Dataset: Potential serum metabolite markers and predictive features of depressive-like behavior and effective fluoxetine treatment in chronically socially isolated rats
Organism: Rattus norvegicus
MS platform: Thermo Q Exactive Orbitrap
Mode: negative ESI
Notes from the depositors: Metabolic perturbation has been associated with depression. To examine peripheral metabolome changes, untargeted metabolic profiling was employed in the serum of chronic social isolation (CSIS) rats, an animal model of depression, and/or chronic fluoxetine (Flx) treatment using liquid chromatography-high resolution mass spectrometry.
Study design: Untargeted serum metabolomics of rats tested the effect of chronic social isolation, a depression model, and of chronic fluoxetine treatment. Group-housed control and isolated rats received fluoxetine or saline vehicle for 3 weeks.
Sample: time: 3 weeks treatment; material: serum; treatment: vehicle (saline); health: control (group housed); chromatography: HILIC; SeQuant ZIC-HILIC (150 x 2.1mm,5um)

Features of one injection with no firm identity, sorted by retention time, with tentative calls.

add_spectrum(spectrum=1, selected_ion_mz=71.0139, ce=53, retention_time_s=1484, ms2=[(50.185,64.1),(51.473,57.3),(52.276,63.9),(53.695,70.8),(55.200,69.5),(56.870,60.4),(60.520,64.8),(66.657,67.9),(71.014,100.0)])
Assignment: Best ion formula, uncertain: C3H3O2-. This ion alone may not settle the call. Much of the strong signal is not assigned to this ion.

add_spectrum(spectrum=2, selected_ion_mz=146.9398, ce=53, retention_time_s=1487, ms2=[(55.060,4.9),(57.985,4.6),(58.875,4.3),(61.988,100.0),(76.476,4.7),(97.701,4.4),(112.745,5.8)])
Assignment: Reads as inorganic or metal-containing ion. A better scan would help confirm this. The spectrum may be mixed.

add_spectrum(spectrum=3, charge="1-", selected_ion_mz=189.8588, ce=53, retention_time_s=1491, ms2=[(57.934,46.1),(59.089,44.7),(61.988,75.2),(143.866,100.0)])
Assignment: Reads as inorganic or metal-containing ion. A better scan would help confirm this.

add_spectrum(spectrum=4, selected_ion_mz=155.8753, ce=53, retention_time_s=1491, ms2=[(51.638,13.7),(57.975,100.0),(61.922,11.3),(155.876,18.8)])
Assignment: Reads as inorganic or metal-containing ion. A better scan would help confirm this.

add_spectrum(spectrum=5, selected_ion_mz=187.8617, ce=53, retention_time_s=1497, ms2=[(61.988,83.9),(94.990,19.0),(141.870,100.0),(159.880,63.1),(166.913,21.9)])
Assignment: Reads as inorganic or metal-containing ion. A better scan would help confirm this.

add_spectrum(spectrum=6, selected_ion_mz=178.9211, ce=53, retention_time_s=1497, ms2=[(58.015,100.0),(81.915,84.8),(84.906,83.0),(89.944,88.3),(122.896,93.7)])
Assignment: Reads as inorganic or metal-containing ion.

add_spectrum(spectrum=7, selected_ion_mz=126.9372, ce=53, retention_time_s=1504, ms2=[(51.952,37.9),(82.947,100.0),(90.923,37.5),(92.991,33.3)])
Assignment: Reads as inorganic or metal-containing ion.

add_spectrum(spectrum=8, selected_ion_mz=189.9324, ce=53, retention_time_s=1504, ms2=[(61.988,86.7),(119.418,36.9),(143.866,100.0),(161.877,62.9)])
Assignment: Reads as inorganic or metal-containing ion. The spectrum may be mixed.
